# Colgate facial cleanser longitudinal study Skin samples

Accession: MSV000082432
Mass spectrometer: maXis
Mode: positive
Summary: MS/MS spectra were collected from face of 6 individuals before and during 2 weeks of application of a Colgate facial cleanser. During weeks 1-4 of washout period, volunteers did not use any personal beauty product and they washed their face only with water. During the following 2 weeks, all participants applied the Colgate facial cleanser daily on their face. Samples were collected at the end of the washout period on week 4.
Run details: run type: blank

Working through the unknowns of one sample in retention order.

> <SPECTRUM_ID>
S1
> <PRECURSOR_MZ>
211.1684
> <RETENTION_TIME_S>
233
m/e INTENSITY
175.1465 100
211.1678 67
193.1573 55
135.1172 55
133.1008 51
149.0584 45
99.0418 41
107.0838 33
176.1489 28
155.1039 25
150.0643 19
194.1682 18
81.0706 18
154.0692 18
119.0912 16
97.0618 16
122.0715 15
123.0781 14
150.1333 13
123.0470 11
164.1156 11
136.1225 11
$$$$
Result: Fragment formulas: 193.1573 C13H21O+, 135.1172 C10H15+, 133.1008 C10H13+, 81.0706 C6H9+. Ion formula probably C13H23O2+.

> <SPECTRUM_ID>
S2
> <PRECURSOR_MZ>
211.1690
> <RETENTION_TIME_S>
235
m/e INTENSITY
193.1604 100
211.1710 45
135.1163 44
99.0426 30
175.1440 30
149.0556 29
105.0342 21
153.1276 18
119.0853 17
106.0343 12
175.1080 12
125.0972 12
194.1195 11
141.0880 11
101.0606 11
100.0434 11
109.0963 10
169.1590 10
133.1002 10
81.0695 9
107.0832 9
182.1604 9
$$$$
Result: Fragments: 153.1276 C10H17O+, 135.1163 C10H15+. Ion formula probably C13H23O2+.

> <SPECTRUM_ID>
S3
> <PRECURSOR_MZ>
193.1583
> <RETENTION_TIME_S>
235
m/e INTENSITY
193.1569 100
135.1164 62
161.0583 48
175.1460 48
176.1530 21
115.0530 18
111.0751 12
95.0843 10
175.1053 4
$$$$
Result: Ion formula C13H21O+; adduct and structure open. A better scan would help confirm this.

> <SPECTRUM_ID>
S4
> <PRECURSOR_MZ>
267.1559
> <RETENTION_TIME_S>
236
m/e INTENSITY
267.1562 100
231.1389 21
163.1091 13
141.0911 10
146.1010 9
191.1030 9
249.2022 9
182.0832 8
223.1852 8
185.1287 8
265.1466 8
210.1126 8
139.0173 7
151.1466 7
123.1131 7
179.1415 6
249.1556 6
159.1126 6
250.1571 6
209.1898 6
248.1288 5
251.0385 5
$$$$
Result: Ion formula probably C13H24NaO4+. A better scan would help confirm this.

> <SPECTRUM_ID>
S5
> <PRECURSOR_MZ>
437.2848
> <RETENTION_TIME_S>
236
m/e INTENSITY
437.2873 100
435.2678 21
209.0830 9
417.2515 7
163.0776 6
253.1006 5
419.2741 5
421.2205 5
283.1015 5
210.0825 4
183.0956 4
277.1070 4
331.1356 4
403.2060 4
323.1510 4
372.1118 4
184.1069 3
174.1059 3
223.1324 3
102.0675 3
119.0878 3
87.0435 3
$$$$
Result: Precursor loses H2O to 419.2741. Small ions: 87.0435 C4H7O2+.

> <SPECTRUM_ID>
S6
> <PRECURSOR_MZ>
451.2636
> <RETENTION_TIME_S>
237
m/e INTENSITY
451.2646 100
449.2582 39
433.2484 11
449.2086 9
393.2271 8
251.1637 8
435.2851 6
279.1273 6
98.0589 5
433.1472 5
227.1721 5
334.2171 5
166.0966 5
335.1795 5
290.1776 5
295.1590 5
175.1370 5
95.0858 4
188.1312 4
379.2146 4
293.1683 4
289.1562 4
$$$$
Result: Small ions: 166.0966 C8H12N3O+, 95.0858 C7H11+.

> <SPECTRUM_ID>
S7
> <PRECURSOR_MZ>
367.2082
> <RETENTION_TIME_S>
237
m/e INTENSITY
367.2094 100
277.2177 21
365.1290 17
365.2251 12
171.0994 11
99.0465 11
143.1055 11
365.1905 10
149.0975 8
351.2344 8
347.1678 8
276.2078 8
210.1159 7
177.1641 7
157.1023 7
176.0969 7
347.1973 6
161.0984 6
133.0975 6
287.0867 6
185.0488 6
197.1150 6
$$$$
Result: Ion formula probably C20H31O6+. A better scan would help confirm this.

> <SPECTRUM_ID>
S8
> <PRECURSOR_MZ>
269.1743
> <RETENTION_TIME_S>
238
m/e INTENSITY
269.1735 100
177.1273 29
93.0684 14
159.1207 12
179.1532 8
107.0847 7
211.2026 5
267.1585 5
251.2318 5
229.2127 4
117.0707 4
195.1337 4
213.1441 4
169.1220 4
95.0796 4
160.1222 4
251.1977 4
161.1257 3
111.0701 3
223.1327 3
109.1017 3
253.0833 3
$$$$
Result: Peaks explained: 177.1273 C12H17O+, 169.1220 C10H17O2+, 107.0847 C8H11+. C15H25O4+; most likely C15H24O4 as [M+H]+. No structure assigned.

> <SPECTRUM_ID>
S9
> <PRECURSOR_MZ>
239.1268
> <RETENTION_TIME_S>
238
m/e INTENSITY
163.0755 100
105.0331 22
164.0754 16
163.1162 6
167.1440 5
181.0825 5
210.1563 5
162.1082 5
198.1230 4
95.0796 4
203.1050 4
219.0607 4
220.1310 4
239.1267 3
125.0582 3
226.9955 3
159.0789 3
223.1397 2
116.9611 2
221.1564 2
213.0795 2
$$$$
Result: C13H19O4+; most likely C13H18O4 as [M+H]+. No structure assigned. Likely class: Benzene and substituted derivatives. A better scan would help confirm this.
Chance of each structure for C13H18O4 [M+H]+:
- 1-(2-hydroxypropoxy)propan-2-yl benzoate, CC(O)COCC(C)OC(=O)c1ccccc1: 0.17
- 1-(1-hydroxypropan-2-yloxy)propan-2-yl benzoate, CC(CO)OCC(C)OC(=O)c1ccccc1: 0.08
- 2-(2-hydroxypropoxy)propyl benzoate, CC(O)COC(C)COC(=O)c1ccccc1: 0.08
- 3-(3-hydroxypropoxy)propyl benzoate, O=C(OCCCOCCCO)c1ccccc1: 0.05
- 2-(1-hydroxypropan-2-yloxy)propyl benzoate, CC(CO)OC(C)COC(=O)c1ccccc1: 0.04
- something else: 0.58

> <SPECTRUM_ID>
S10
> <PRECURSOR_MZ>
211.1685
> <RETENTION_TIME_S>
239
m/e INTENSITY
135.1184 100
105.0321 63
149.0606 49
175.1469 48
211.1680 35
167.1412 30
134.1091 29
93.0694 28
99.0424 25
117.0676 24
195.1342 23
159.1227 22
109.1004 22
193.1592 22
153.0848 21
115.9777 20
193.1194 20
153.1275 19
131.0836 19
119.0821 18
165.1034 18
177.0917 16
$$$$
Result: Peaks explained: 193.1592 C13H21O+, 175.1469 C13H19+, 153.1275 C10H17O+, 109.1004 C8H13+, 93.0694 C7H9+. Ion formula C13H23O2+; adduct and structure open.

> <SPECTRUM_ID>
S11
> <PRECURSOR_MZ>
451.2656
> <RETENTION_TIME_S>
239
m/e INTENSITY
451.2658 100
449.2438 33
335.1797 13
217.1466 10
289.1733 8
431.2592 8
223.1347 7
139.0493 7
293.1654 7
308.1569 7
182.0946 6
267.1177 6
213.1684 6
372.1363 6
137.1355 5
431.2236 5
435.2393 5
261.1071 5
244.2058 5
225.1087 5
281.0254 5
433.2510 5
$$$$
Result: Precursor loses HF to 431.2592. Small ions: 139.0493 C6H7N2O2+.

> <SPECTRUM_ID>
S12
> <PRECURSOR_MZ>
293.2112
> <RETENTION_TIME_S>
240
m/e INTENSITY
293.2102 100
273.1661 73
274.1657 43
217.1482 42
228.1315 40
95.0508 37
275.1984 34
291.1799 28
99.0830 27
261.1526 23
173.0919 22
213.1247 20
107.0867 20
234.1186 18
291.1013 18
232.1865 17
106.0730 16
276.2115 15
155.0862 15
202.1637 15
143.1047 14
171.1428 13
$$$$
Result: Ion formula C18H29O3+; adduct and structure open. A better scan would help confirm this. Much of the strong signal is not assigned to this ion.

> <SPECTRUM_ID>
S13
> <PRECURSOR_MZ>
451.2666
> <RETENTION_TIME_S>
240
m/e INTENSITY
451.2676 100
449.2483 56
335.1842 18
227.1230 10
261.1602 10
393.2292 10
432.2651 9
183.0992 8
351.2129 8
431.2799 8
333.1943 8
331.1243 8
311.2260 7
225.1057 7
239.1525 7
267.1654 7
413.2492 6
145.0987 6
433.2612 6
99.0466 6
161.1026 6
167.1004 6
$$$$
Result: Unassigned.

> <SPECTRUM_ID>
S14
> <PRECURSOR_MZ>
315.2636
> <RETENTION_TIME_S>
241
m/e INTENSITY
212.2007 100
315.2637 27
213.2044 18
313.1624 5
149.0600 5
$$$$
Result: Fragment formulas: 212.2007 C13H26NO+, 149.0600 C9H9O2+. Tentatively 2-[3-(decanoylamino)propyl-dimethylazaniumyl]acetate, CCCCCCCCCC(=O)NCCC[N+](C)(C)CC(=O)[O-] (C17H34N2O3, [M+H]+).
Chance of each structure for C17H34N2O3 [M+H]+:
- 2-[3-(decanoylamino)propyl-dimethylazaniumyl]acetate, CCCCCCCCCC(=O)NCCC[N+](C)(C)CC(=O)[O-]: 0.68
- something else: 0.32

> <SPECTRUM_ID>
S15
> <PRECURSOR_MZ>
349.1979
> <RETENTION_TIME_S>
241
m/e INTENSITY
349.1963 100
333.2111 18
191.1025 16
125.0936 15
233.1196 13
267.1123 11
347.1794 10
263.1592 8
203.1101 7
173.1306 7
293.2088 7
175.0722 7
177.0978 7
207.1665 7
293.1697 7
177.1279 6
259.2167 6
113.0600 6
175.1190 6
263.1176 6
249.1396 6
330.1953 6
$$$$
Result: Small ions: 113.0600 C6H9O2+.

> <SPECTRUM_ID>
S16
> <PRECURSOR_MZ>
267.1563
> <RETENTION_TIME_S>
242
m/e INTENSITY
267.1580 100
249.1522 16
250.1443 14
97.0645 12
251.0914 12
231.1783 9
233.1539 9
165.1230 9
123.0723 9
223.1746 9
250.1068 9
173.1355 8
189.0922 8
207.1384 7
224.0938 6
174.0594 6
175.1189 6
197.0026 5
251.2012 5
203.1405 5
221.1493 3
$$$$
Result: Precursor loses CH2O2 + H2O to 203.1405. Small ions: 165.1230 C6H17N2O3+.

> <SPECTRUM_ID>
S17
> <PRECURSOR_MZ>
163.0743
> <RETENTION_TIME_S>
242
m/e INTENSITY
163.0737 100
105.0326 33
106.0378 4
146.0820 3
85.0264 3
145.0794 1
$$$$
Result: C10H11O2+; most likely C10H10O2 as [M+H]+. No structure assigned.
Chance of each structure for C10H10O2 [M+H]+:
- Benzoylacetone, CC(=O)CC(=O)c1ccccc1: 0.38
- 1-(7-methoxycyclohepta-1,3,4,6-tetraen-1-yl)ethanone, COC1=CC=C=CC=C1C(C)=O: 0.09
- Allyl benzoate, C=CCOC(=O)c1ccccc1: 0.08
- something else: 0.45

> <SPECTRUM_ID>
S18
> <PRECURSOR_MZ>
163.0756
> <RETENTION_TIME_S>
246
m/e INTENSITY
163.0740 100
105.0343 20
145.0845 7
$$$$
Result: Ion formula probably C10H11O2+. A better scan would help confirm this.

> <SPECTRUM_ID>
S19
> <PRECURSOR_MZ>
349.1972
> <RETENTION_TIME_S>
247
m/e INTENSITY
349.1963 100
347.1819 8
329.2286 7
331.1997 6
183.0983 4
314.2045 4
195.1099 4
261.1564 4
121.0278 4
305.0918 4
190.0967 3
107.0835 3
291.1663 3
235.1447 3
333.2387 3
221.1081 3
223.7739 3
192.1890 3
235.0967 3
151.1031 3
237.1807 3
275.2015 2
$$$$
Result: Ion formula probably C18H30NaO5+. A better scan would help confirm this.

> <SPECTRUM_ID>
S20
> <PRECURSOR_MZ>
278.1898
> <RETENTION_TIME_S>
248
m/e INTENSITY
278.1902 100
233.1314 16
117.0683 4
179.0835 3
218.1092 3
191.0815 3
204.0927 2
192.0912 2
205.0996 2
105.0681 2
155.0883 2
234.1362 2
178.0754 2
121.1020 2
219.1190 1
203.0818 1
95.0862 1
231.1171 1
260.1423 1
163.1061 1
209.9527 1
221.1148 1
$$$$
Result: Ion formula C20H24N+; adduct and structure open. A better scan would help confirm this.

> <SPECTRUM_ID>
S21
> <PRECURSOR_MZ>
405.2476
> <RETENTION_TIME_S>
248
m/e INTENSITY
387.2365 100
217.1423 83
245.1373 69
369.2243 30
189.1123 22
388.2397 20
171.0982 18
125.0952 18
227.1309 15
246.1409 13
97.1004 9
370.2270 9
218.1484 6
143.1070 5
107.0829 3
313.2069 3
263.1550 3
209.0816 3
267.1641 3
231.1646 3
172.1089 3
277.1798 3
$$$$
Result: Main product ions: 387.2365 C20H35O7+, 217.1423 C11H21O4+. Ion formula probably C20H37O8+.

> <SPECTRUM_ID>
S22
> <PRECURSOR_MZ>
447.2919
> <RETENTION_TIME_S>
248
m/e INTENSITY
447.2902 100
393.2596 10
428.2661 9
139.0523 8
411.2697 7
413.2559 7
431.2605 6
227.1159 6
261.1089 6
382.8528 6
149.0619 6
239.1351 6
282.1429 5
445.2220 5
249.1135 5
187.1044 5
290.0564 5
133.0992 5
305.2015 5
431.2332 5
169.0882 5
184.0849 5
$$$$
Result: Ion formula probably C21H44NaO8+. Another ion of the same compound would help confirm this.
